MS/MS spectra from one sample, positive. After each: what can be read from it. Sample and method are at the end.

{"id": 1, "precursor_mz": 476.2744, "z": "1+", "ms2": [[476.2742, 66.5, "precursor"], [449.1549, 3.4], [433.2326, 100.0, "C19H39NaO7P+ loss of C2H5N"], [340.1608, 5.8], [313.2737, 52.8, "C19H37O3+"], [257.2472, 4.3, "C16H33O2+"], [195.0026, 3.4], [164.0084, 68.2, "C2H8NNaO4P+"], [145.9978, 4.2, "C2H6NNaO3P+"], [120.9664, 64.1], [109.1015, 6.3, "C8H13+"], [97.1017, 3.2], [95.0860, 12.7, "C7H11+"], [85.1029, 11.3], [83.0872, 7.5], [81.0716, 8.2], [71.0872, 16.4], [69.0715, 4.5], [67.0560, 4.5], [57.0716, 24.3], [57.0680, 3.7], [57.0351, 7.0]]}
Result: Tentatively the lipid LPE 16:0 (C21H44NO7P, [M+Na]+). This ion alone may not settle the call. Estimated probability 0.63. Retention time: 545 s. CE 40.

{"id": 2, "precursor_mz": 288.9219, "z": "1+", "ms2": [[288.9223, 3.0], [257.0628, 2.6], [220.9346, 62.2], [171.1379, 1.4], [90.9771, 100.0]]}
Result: Likely inorganic or metal-containing ion. Estimated probability 0.65. Retention time: 543 s. CE 40.

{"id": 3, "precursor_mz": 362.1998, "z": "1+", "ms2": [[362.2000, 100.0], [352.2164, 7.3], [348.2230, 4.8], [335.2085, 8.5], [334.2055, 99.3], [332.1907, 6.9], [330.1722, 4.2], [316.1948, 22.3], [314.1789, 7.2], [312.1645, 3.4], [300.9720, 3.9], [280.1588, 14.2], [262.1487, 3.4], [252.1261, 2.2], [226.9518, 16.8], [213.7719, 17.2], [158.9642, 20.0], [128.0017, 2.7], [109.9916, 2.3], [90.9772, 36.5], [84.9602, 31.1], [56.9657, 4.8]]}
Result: Reads as calcium adduct ion (CaC16H35N2O2Cl+). Estimated probability 0.57. Retention time: 543 s. CE 40.

{"id": 4, "precursor_mz": 507.4892, "z": "1+", "ms2": [[489.3145, 5.8], [371.1620, 10.3], [338.2768, 25.6], [337.2726, 5.9], [300.9691, 17.9], [254.2479, 46.2, "C16H32NO+"], [219.2113, 5.8, "C16H27+"], [184.0737, 15.0], [170.0574, 6.9], [146.9813, 6.4], [97.1012, 6.4, "C7H13+"], [95.0857, 8.8, "C7H11+"], [93.0701, 5.1, "C7H9+"], [86.0965, 5.1, "C5H12N+"], [83.0861, 9.3, "C6H11+"], [81.0702, 8.8, "C6H9+"], [73.0846, 18.4], [72.0814, 100.0, "C4H10N+"], [69.0704, 12.1, "C5H9+"], [67.0546, 8.1, "C5H7+"], [57.0705, 5.7, "C4H9+"], [55.0549, 6.2, "C4H7+"]]}
Result: The ion is C32H63N2O2+. This scan alone may not settle the call. Estimated probability 0.90. Retention time: 543 s. CE 40.

{"id": 5, "precursor_mz": 566.2475, "z": "1+", "ms2": [[566.2415, 26.1], [507.2487, 13.2, "C27H34F3N2O4+ loss of CHNO2"], [498.2588, 2.1], [480.2179, 3.3], [479.2140, 65.2, "C28H29F2N2O3+ loss of H6FNO3"], [479.1333, 2.0], [462.2057, 6.4], [461.2036, 100.0], [362.9243, 3.4], [327.3385, 1.6], [310.3096, 4.9], [300.9649, 10.6], [282.2771, 6.0], [226.9514, 19.3], [198.9746, 2.6], [158.9642, 10.1], [146.9823, 3.4], [142.9480, 10.1], [124.9376, 37.9], [104.1073, 28.7, "C5H14NO+"], [90.9771, 19.2], [86.0967, 6.3, "C5H12N+"]]}
Result: Ion formula probably C28H35F3N3O6+. The call may need more than this one scan. Estimated probability 0.72. Retention time: 542 s. CE 40.

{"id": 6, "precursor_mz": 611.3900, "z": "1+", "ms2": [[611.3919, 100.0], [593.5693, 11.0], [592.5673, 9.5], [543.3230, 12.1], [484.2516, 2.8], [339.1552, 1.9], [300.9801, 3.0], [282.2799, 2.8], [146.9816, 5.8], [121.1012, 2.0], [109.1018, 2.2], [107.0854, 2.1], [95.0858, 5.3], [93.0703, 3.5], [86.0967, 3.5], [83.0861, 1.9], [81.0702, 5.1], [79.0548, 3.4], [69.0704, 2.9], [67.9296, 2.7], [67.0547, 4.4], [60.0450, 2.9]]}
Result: Small ions: 121.1012 C9H13+, 109.1018 C8H13+, 107.0854 C8H11+, 95.0858 C7H11+, 93.0703 C7H9+, 86.0967 C5H12N+, 83.0861 C6H11+, 81.0702 C6H9+, 79.0548 C6H7+, 69.0704 C5H9+, 67.0547 C5H7+, 60.0450 C2H6NO+. Commonly read as 86.0967 (leucine or isoleucine immonium), though other structures fit. No confident formula. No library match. Retention time: 543 s. CE 40.

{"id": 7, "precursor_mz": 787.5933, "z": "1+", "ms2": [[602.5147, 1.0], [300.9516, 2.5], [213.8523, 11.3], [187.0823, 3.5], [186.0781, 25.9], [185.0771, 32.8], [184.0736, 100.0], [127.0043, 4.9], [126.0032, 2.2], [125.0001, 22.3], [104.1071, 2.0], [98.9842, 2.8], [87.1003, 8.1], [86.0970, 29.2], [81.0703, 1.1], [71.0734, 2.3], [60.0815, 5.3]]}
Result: Small ions: 86.0970 C5H12N+, 60.0815 C3H10N+. No confident formula. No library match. Retention time: 543 s. CE 40.

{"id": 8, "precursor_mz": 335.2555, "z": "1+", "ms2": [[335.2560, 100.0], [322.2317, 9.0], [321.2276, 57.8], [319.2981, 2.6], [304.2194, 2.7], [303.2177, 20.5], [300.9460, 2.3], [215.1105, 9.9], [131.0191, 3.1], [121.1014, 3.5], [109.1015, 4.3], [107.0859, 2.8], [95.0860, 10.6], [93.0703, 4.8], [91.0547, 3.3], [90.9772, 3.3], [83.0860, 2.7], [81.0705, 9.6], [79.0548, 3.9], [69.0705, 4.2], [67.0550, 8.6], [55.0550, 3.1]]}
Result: The ion is C19H36NaO3+. This ion alone may not settle the call. Retention time: 543 s. CE 40.

{"id": 9, "precursor_mz": 457.2325, "z": "1+", "ms2": [[457.2321, 100.0, "precursor"], [439.2221, 3.9, "C21H37NaO6P+ loss of H2O"], [397.2726, 2.1], [359.2546, 1.9], [337.2744, 6.7], [300.9936, 1.4], [300.9494, 4.9], [195.0034, 4.9, "C3H9NaO6P+"], [176.9923, 2.0, "C3H7NaO5P+"], [146.9820, 1.9, "C2H5NaO4P+"], [121.1009, 1.9, "C9H13+"], [120.9663, 6.6], [109.1011, 1.8, "C8H13+"], [107.0856, 1.4, "C8H11+"], [95.0860, 5.0, "C7H11+"], [93.0705, 2.7, "C7H9+"], [83.0859, 2.1, "C6H11+"], [81.0705, 6.1, "C6H9+"], [79.0548, 1.9, "C6H7+"], [69.0706, 3.8, "C5H9+"], [67.0549, 5.2, "C5H7+"], [55.0549, 2.5, "C4H7+"]]}
Result: The ion is C21H39NaO7P+. Class: Glycerophospholipids. Estimated probability 0.97. Retention time: 545 s. CE 40.

{"id": 10, "precursor_mz": 500.2744, "z": "1+", "ms2": [[500.2744, 32.6, "precursor"], [457.2327, 10.6, "C21H39NaO7P+ loss of C2H5N"], [439.2235, 2.4], [337.2726, 1.4], [306.2798, 5.0, "C20H36NO+"], [300.9684, 2.1], [213.7972, 1.5], [195.0031, 100.0, "C3H9NaO6P+"], [176.9929, 2.6], [120.9665, 2.4], [115.0371, 1.8], [81.0699, 1.3], [67.0546, 1.2]]}
Result: Likely formula C23H44NO7P ([M+Na]+, ion C23H44NNaO7P+). Class: Glycerophospholipids. Estimated probability 0.99. Retention time: 545 s. CE 40.
Chance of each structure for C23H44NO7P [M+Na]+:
- GP-NAE 18:2, CCCCCC=CCC=CCCCCCCCC(=O)NCCOP(=O)(O)OCC(O)CO 24%
- none of these 76%

{"id": 11, "precursor_mz": 502.3284, "z": "1+", "ms2": [[502.3299, 100.0, "precursor"], [443.2566, 4.3, "C23H40O6P+ loss of C3H9N"], [197.0074, 3.2], [196.0068, 2.7], [195.0032, 7.8], [184.0735, 7.7, "C5H15NO4P+"], [181.0259, 2.7, "C5H10O5P+"], [163.0155, 21.7, "C5H8O4P+"], [136.9999, 2.5], [125.0000, 21.9, "C2H6O4P+"], [109.1014, 2.2], [98.9846, 5.3, "H4O4P+"], [95.0860, 5.6, "C7H11+"], [93.0705, 2.3], [86.0969, 62.8, "C5H12N+"], [81.0705, 7.4, "C6H9+"], [79.0548, 1.7], [71.0736, 12.3], [69.0706, 2.8, "C5H9+"], [67.0549, 8.0, "C5H7+"], [56.0503, 2.2], [55.0551, 3.1, "C4H7+"]]}
Result: Likely formula C26H48NO6P ([M+H]+, ion C26H49NO6P+). Class: Glycerophospholipids. Estimated probability 0.72. Retention time: 546 s. CE 40.

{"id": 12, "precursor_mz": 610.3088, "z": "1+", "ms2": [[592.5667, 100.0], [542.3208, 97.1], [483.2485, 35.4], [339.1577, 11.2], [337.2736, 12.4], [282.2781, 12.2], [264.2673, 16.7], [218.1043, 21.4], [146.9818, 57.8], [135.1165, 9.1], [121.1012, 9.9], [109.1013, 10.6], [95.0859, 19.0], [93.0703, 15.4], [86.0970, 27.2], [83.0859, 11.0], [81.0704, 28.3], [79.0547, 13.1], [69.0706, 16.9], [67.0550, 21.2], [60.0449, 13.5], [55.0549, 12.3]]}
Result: Small ions: 121.1012 C9H13+, 109.1013 C8H13+, 95.0859 C7H11+, 93.0703 C7H9+, 86.0970 C5H12N+, 83.0859 C6H11+, 81.0704 C6H9+, 79.0547 C6H7+, 69.0706 C5H9+, 67.0550 C5H7+, 60.0449 C2H6NO+, 55.0549 C4H7+. Commonly read as 86.0970 (leucine or isoleucine immonium), though other structures fit. No confident formula. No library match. Retention time: 544 s. CE 40.

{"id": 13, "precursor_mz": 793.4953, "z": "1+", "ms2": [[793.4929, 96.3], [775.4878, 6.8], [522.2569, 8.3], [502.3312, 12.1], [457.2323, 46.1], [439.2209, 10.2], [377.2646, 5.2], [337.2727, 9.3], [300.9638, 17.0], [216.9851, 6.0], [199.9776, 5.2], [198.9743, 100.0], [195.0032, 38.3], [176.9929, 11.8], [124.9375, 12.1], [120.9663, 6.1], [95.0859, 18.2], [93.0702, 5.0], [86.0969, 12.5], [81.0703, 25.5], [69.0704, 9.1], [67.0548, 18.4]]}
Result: Small ions: 95.0859 C7H11+, 93.0702 C7H9+, 86.0969 C5H12N+, 81.0703 C6H9+, 69.0704 C5H9+, 67.0548 C5H7+. No confident formula. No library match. The spectrum may be mixed. Retention time: 544 s. CE 40.

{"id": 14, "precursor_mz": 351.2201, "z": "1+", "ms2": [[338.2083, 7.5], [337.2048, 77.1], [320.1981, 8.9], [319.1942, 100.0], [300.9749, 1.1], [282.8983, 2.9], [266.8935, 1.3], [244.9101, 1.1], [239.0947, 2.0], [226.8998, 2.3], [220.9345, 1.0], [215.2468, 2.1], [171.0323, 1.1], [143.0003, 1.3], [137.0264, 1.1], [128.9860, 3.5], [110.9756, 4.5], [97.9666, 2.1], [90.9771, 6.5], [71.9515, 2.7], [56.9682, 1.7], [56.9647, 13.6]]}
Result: Precursor loses CH4O to 319.1942. Candidate ion formulas, none certain: C17H35O5S+ 0.51. Top candidate: [M+H]+ of C17H34O5S. If C17H35O5S+: fragments: 337.2048 C16H33O5S+, 319.1942 C16H31O4S+, 110.9756 CH3O4S+. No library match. The spectrum may be mixed. Retention time: 545 s. CE 40.

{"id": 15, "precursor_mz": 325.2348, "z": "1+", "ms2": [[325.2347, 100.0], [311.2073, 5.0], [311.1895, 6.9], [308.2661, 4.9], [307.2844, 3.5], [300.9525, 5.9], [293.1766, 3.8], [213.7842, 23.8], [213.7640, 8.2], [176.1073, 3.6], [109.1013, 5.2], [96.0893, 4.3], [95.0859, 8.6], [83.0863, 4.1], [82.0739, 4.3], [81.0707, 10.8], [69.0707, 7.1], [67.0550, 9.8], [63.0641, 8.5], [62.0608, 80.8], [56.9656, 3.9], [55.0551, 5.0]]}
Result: The ion is C17H34NaO4+. This ion alone may not settle the call. Retention time: 546 s. CE 40.

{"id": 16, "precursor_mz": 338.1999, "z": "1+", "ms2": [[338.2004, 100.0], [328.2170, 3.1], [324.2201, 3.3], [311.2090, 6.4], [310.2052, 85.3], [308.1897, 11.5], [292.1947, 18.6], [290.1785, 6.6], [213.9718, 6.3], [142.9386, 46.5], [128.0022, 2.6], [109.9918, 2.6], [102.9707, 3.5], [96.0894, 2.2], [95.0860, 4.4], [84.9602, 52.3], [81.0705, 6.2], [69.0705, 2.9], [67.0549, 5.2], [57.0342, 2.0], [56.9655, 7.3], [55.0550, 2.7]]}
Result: Precursor loses CO to 310.2052, CH2O to 308.1897, CH2O2 to 292.1947. Small ions: 95.0860 C7H11+, 81.0705 C6H9+, 67.0549 C5H7+. No confident formula. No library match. Retention time: 545 s. CE 40.

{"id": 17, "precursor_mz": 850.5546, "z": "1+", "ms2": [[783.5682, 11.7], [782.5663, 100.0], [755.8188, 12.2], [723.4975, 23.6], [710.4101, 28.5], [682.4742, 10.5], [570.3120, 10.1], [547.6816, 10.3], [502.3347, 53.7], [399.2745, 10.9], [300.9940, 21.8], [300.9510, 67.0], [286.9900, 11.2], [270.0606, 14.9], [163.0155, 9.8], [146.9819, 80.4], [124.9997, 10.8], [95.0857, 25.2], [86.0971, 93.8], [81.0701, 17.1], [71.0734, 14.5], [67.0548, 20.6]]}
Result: Small ions: 95.0857 C7H11+, 86.0971 C5H12N+, 81.0701 C6H9+, 67.0548 C5H7+. Commonly read as 86.0971 (leucine or isoleucine immonium), though other structures fit. No confident formula. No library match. Retention time: 544 s. CE 40.

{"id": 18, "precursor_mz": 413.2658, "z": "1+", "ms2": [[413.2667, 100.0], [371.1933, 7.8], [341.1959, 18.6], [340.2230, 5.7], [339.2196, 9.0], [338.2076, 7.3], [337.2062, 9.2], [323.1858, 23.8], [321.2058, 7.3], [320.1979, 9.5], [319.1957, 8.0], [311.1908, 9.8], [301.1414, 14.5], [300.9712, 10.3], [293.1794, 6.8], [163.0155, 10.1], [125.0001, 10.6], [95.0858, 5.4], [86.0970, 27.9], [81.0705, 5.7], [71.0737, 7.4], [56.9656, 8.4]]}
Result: Small ions: 95.0858 C7H11+, 86.0970 C5H12N+, 81.0705 C6H9+. No confident formula. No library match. The spectrum may be mixed. Retention time: 546 s. CE 40.

{"id": 19, "precursor_mz": 529.4710, "z": "1+", "ms2": [[502.3303, 3.4], [471.2481, 2.6], [461.2039, 2.4], [440.2249, 17.8], [439.2225, 3.5], [346.2721, 1.5], [337.2041, 1.7], [321.2274, 3.3], [319.1954, 2.9], [303.2169, 1.6], [300.9517, 6.4], [276.2303, 30.7, "C16H31NNaO+"], [184.0744, 2.0], [146.9818, 2.3], [136.0619, 2.6], [104.1075, 3.2], [86.0969, 4.1, "C5H12N+"], [73.0848, 19.0], [72.0814, 100.0, "C4H10N+"], [70.0658, 2.8], [67.0547, 1.6], [64.9781, 1.8]]}
Result: Tentatively the lipid FA 16:1 amide (C16H31NO, [2M+Na]+). This ion alone may not settle the call. Estimated probability 0.67. Retention time: 544 s. CE 40.

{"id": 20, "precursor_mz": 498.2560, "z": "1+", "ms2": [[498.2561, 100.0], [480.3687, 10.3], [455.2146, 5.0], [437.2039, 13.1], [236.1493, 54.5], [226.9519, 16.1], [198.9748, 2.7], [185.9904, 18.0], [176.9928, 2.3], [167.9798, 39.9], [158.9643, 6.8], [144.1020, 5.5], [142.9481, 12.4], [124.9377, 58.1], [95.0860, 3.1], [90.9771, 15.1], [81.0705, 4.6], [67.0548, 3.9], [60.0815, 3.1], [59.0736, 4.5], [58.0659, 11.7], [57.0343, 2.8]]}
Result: Small ions: 144.1020 C7H14NO2+, 95.0860 C7H11+, 81.0705 C6H9+, 67.0548 C5H7+, 60.0815 C3H10N+, 58.0659 C3H8N+. No confident formula. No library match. The spectrum may be mixed. Retention time: 545 s. CE 40.

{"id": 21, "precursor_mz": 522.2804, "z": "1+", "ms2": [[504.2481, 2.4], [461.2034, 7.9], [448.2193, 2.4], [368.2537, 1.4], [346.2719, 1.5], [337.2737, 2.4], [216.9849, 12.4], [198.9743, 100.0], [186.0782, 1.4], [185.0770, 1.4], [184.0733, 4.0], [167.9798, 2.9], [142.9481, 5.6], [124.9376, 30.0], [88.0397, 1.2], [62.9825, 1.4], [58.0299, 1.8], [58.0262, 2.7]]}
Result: Ion formula probably C22H46NNaO9P+. This ion alone may not settle the call. The spectrum may be mixed. Retention time: 544 s. CE 40.

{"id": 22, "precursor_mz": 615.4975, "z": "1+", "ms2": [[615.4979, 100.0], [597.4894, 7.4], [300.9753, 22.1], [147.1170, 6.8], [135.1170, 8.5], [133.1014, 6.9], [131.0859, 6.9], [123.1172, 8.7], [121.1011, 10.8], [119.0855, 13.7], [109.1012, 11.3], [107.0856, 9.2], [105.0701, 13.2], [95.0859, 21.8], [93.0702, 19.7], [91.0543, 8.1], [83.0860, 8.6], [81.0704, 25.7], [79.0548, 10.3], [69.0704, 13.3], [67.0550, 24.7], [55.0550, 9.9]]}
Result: Precursor loses H2O to 597.4894. Small ions: 147.1170 C11H15+, 135.1170 C10H15+, 133.1014 C10H13+, 131.0859 C10H11+, 123.1172 C9H15+, 121.1011 C9H13+, 119.0855 C9H11+, 109.1012 C8H13+, 107.0856 C8H11+, 105.0701 C8H9+, 95.0859 C7H11+, 93.0702 C7H9+, 91.0543 C7H7+, 83.0860 C6H11+, 81.0704 C6H9+, 79.0548 C6H7+, 69.0704 C5H9+, 67.0550 C5H7+, 55.0550 C4H7+. Commonly read as 91.0543 (benzyl or tropylium), though other structures fit. No confident formula. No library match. Retention time: 541 s. CE 40.

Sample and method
Organism or sample type: Triticum aestivum
MS platform: Thermo Q Exactive HF-X Orbitrap
Method: positive polarity, C18
Extract: 80% methanol
Strain: Zhoumai 22
Material: grain
This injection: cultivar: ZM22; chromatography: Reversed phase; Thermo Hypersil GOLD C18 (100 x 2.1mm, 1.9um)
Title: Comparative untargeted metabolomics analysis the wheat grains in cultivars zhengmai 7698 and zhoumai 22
